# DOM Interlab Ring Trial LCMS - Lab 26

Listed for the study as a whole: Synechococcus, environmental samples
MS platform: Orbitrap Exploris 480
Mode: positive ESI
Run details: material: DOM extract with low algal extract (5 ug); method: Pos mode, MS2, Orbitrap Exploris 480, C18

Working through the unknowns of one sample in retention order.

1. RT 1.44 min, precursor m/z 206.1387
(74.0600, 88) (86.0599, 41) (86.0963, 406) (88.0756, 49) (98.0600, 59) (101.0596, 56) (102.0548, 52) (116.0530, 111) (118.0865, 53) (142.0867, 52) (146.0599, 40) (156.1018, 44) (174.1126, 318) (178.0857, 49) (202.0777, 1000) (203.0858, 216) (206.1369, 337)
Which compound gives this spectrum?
C9H20NO4+; most likely C9H19NO4 as [M+H]+. No structure assigned.

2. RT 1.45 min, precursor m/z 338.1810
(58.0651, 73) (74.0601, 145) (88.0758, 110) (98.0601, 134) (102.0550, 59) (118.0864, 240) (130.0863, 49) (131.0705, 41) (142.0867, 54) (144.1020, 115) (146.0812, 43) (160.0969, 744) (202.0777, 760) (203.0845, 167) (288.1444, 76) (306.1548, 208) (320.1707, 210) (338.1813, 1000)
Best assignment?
C14H28NO8+; most likely C14H27NO8 as [M+H]+. No structure assigned.
Peak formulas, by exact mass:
  58.0651: C3H8N+
  74.0601: C3H8NO+
  88.0758: C4H10NO+
  98.0601: C5H8NO+
  102.0550: C4H8NO2+
  118.0864: C5H12NO2+
  130.0863: C6H12NO2+
  131.0705: C6H11O3+
  142.0867: C7H12NO2+
  144.1020: C7H14NO2+
  146.0812: C6H12NO3+
  160.0969: C7H14NO3+
  288.1444: C13H22NO6+
  306.1548: C13H24NO7+
  320.1707: C14H26NO7+
  338.1813: C14H28NO8+ (precursor)

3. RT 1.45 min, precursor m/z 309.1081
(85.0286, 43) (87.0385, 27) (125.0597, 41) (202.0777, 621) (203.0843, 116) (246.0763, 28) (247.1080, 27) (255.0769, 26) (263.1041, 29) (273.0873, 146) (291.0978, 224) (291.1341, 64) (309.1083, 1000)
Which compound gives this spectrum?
Ion formula probably C14H17N2O6+. This spectrum alone may not be enough to confirm it.
